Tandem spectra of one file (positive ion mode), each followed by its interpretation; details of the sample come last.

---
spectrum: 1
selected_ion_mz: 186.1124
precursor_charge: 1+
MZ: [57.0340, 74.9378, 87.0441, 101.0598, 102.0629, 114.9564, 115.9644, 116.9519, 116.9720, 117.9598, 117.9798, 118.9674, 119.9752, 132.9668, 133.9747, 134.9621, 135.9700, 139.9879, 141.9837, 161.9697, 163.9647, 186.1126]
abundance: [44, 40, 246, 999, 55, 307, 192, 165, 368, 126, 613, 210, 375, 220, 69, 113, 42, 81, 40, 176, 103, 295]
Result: Fragment formulas: 101.0598 C5H9O2+, 87.0441 C4H7O2+, 57.0340 C3H5O+. Best ion formula, uncertain: C9H16NO3+. Some main peaks are unassigned, so the spectrum may be mixed. RT 360 s.

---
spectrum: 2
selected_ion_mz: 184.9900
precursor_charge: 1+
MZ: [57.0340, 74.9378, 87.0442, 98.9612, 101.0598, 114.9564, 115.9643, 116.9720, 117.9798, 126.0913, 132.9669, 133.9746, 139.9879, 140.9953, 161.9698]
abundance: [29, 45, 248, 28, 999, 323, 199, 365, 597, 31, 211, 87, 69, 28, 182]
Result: Likely inorganic or metal-containing ion. RT 350 s.

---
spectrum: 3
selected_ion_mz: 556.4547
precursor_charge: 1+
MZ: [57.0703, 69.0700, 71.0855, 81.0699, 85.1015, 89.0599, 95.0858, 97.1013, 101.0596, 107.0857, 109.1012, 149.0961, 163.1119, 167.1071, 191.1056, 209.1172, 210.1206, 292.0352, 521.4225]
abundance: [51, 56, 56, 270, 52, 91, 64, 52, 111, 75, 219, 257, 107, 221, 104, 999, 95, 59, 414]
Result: Best ion formula, uncertain: C32H62NO6+. This scan alone may not settle the call. RT 354 s.

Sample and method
Sample origin: Homo sapiens
Instrument: Q Exactive
Method: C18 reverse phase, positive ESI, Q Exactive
Time: day 7
Extract: ethanol-water (9:1)
Material: oral cavity swab
